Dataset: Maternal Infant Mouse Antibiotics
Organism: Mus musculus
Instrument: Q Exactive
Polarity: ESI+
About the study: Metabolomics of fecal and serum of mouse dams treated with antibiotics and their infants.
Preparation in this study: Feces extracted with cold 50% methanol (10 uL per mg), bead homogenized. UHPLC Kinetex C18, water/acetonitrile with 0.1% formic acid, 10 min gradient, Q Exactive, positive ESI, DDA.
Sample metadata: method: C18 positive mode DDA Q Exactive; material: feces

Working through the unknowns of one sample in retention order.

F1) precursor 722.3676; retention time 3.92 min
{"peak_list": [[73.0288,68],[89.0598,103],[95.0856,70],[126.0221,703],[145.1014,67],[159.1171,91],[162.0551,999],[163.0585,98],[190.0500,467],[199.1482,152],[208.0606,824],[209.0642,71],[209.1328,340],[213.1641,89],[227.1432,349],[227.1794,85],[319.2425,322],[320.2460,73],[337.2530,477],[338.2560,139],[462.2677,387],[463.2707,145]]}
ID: Fragments with one fitting formula: 159.1171 C12H15+, 145.1014 C11H13+, 95.0856 C7H11+, 89.0598 C4H9O2+, 73.0288 C3H5O2+.

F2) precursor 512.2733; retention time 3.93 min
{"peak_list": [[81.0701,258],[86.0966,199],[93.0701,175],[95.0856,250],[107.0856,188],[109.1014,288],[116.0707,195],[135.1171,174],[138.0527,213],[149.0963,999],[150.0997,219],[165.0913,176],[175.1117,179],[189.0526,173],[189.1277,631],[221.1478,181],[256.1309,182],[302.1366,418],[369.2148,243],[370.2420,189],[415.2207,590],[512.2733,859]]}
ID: Ion C26H39N3NaO6+, likely [M+Na]+ of C26H39N3O6; structure open. Class: Carboxylic acids and derivatives. This ion alone may not settle the call.

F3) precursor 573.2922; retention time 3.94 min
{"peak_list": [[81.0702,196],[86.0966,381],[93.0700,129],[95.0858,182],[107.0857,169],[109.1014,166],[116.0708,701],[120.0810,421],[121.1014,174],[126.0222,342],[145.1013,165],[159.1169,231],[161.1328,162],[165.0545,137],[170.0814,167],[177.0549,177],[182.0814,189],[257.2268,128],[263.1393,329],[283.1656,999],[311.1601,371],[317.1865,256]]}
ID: Candidate ion formulas, none certain: C29H41N4O8+ 0.29. Fragments with one fitting formula: 170.0814 C8H12NO3+, 159.1169 C12H15+, 120.0810 C8H10N+, 116.0708 C5H10NO2+, 107.0857 C8H11+, 95.0858 C7H11+, 86.0966 C5H12N+, 81.0702 C6H9+.

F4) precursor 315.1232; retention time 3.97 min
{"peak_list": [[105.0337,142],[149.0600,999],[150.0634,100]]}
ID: Assigned ions: 149.0600 C9H9O2+, 105.0337 C7H5O+. Likely Diethylene glycol dibenzoate, O=C(OCCOCCOC(=O)c1ccccc1)c1ccccc1 (C18H18O5, [M+H]+).
Candidates for C18H18O5 [M+H]+, with the chance of each: 84% Diethylene glycol dibenzoate, O=C(OCCOCCOC(=O)c1ccccc1)c1ccccc1; 16% other

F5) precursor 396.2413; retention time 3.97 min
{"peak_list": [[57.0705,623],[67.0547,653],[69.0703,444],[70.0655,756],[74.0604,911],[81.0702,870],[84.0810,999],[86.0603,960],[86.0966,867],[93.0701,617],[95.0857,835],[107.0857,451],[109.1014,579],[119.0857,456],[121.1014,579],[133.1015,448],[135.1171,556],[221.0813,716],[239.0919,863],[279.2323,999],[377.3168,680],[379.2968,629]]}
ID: Ion formula probably C18H38NO6S+. This ion alone may not settle the call.

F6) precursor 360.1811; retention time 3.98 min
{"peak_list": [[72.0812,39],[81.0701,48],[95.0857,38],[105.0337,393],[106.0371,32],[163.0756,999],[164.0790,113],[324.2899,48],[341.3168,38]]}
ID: Assigned ions: 163.0756 C10H11O2+, 105.0337 C7H5O+, 81.0701 C6H9+. [M+NH4]+ of C20H22O5; best candidate, uncertain: Di(propylene glycol) dibenzoate, CC(COCC(C)OC(=O)c1ccccc1)OC(=O)c1ccccc1. Class: Benzene and substituted derivatives.
Candidates for C20H22O5 [M+NH4]+, with the chance of each: 61% Di(propylene glycol) dibenzoate, CC(COCC(C)OC(=O)c1ccccc1)OC(=O)c1ccccc1; 14% 2-(2-benzoyloxypropoxy)propyl benzoate, CC(COC(=O)c1ccccc1)OCC(C)OC(=O)c1ccccc1; 6% 2-(1-benzoyloxypropan-2-yloxy)propyl benzoate, CC(COC(=O)c1ccccc1)OC(C)COC(=O)c1ccccc1; 4% 3-(3-benzoyloxypropoxy)propyl benzoate, O=C(OCCCOCCCOC(=O)c1ccccc1)c1ccccc1; 15% other

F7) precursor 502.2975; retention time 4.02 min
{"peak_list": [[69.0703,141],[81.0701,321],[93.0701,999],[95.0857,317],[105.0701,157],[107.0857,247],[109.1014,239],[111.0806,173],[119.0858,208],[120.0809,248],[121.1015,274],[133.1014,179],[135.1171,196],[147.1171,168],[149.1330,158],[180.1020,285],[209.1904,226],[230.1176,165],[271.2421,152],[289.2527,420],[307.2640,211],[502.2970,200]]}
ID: Ion C27H45NNaO4S+, likely [M+Na]+ of C27H45NO4S; structure open. This ion alone may not settle the call.

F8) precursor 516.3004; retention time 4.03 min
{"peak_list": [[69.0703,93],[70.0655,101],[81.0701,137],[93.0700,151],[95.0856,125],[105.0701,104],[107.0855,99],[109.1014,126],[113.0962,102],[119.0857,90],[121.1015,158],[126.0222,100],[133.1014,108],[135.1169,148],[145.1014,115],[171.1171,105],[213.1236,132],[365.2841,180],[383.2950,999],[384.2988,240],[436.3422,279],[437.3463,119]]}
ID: Peaks explained: 436.3422 C26H46NO4+, 135.1169 C10H15+, 93.0700 C7H9+. Ion C26H46NO7S+, likely [M+H]+ of C26H45NO7S; structure open.

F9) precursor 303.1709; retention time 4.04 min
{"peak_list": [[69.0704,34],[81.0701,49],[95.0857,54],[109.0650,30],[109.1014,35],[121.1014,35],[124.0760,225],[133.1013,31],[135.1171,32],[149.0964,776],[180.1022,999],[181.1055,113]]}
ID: Peaks explained: 180.1022 C10H14NO2+, 149.0964 C10H13O+. Ion formula probably C17H23N2O3+.

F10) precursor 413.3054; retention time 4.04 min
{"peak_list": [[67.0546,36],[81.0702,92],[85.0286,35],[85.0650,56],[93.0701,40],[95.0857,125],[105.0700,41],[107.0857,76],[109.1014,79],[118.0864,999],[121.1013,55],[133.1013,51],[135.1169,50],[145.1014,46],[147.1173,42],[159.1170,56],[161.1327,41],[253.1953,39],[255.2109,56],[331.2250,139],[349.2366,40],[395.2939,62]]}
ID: Ion formula C27H41O3+; adduct and structure open. A better scan would help confirm this. Some main peaks are unassigned, so the spectrum may be mixed.

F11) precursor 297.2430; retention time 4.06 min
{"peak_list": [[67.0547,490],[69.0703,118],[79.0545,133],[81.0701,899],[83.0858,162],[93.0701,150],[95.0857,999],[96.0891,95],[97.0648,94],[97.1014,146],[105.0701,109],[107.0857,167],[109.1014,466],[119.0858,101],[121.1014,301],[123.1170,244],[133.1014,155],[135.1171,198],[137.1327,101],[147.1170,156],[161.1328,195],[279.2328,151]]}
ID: Assigned ions: 109.1014 C8H13+, 95.0857 C7H11+, 81.0701 C6H9+, 67.0547 C5H7+. A weak lead: FA 18:1;O2, C18H34O4, [M+H-H2O]+.

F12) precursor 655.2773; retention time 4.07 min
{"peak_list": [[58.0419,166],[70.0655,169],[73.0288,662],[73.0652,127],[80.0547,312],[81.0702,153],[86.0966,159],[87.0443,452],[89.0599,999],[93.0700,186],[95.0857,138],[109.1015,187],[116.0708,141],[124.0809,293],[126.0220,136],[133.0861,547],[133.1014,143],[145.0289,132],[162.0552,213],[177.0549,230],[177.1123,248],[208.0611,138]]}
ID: Candidate ion formulas, none certain: C23H47N2O19+ 0.18; C36H39N4O8+ 0.16. Fragments with one fitting formula: 133.0861 C6H13O3+, 109.1015 C8H13+, 93.0700 C7H9+, 89.0599 C4H9O2+, 87.0443 C4H7O2+, 86.0966 C5H12N+, 73.0288 C3H5O2+, 70.0655 C4H8N+.

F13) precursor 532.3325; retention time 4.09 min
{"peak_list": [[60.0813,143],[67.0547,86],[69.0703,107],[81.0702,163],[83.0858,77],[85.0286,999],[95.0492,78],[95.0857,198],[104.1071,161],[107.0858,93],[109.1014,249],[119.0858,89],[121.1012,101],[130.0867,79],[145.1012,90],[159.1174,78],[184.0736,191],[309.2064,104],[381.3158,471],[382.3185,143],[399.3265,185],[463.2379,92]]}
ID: Fragments with one fitting formula: 109.1014 C8H13+, 107.0858 C8H11+, 104.1071 C5H14NO+, 95.0857 C7H11+, 85.0286 C4H5O2+, 81.0702 C6H9+, 69.0703 C5H9+, 60.0813 C3H10N+.

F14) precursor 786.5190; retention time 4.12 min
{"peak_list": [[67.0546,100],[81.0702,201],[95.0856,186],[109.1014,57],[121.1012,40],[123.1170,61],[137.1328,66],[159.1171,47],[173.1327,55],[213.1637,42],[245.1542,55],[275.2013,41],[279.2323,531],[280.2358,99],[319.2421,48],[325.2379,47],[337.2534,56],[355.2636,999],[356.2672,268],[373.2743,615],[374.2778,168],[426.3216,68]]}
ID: Fragments with one fitting formula: 173.1327 C13H17+, 137.1328 C10H17+, 123.1170 C9H15+, 109.1014 C8H13+, 95.0856 C7H11+, 81.0702 C6H9+, 67.0546 C5H7+.

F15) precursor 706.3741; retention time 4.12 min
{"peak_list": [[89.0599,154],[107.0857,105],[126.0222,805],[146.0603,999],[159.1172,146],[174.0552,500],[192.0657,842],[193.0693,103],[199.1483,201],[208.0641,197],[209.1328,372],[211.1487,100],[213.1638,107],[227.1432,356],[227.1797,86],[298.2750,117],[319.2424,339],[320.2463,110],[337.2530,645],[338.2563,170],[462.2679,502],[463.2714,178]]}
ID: Main product ions: 192.0657 C10H10NO3+, 146.0603 C9H8NO+. Ion formula probably C36H56N3O9S+.

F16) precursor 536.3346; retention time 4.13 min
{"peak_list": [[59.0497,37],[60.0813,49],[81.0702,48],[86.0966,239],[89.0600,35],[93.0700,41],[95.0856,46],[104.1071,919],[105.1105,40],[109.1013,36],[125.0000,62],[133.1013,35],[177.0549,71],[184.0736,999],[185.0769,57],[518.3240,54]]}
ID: Assigned ions: 184.0736 C5H15NO4P+, 104.1071 C5H14NO+, 86.0966 C5H12N+. A weak lead: LPC 18:2;O, C26H50NO8P, [M+H]+.

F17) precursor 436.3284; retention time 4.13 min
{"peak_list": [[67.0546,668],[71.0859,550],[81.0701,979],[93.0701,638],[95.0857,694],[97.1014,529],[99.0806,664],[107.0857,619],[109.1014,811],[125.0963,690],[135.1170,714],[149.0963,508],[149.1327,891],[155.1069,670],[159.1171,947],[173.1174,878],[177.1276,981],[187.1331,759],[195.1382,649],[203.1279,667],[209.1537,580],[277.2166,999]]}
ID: Peaks explained: 177.1276 C12H17O+, 81.0701 C6H9+. Ion C22H46NO7+, likely [M+NH4]+ of C22H42O7; structure open.

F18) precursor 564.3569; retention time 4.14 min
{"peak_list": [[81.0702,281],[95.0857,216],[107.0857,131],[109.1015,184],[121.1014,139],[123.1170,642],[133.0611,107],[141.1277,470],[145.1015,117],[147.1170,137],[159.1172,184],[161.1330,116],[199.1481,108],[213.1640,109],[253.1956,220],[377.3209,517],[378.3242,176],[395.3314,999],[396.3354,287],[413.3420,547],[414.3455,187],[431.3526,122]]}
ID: Fragment formulas: 141.1277 C9H17O+, 123.1170 C9H15+. Ion C28H54NO8S+, likely [M+NH4]+ of C28H50O8S; structure open. Class: Steroids and steroid derivatives.
Candidates for C28H50O8S [M+NH4]+, with the chance of each: 13% CC(CCC(C)(O)C(C)(C)OS(=O)(=O)O)C1CCC2C3C(O)CC4CC(O)CCC4(C)C3CC(O)C12C (in silico); 87% other

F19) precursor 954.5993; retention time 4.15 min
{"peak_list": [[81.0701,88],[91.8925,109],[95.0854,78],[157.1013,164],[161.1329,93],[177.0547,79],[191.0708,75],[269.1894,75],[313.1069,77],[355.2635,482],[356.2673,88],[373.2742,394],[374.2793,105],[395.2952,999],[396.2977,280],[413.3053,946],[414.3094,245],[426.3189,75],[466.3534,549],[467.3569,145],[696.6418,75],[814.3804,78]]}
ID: Fragments with one fitting formula: 161.1329 C12H17+, 157.1013 C12H13+, 95.0854 C7H11+, 81.0701 C6H9+.

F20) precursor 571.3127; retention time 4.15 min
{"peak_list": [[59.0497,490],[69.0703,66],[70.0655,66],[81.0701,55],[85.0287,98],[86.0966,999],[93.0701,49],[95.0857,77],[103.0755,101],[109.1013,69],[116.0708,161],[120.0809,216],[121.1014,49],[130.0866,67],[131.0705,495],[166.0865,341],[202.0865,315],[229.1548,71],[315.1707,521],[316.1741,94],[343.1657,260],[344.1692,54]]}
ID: Candidate ion formulas, none certain: C30H43N4O7+ 0.19. Fragments with one fitting formula: 166.0865 C9H12NO2+, 131.0705 C6H11O3+, 120.0809 C8H10N+, 116.0708 C5H10NO2+, 103.0755 C5H11O2+, 86.0966 C5H12N+, 85.0287 C4H5O2+, 59.0497 C3H7O+.

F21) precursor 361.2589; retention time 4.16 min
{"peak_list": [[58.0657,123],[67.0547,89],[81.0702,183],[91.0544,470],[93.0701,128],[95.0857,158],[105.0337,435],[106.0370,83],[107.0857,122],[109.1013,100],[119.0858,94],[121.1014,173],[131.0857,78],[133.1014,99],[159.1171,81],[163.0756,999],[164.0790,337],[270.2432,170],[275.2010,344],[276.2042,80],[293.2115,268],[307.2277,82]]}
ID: Fragments: 163.0756 C10H11O2+, 105.0337 C7H5O+, 91.0544 C7H7+. A weak lead: FA 18:1;O4 methyl ester, C19H36O6, [M+H]+.

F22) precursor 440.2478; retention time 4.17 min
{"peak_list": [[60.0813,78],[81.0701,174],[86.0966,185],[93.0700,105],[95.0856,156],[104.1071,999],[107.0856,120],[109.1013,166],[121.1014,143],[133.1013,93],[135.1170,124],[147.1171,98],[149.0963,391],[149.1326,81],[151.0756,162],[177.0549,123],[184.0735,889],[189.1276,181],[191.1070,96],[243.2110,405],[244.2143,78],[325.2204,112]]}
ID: Candidate ion formulas, none certain: C23H38NO5S+ 0.56. If C23H38NO5S+: assigned ions: 243.2110 C18H27+, 149.0963 C10H13O+, 104.1071 C5H14NO+, 86.0966 C5H12N+.
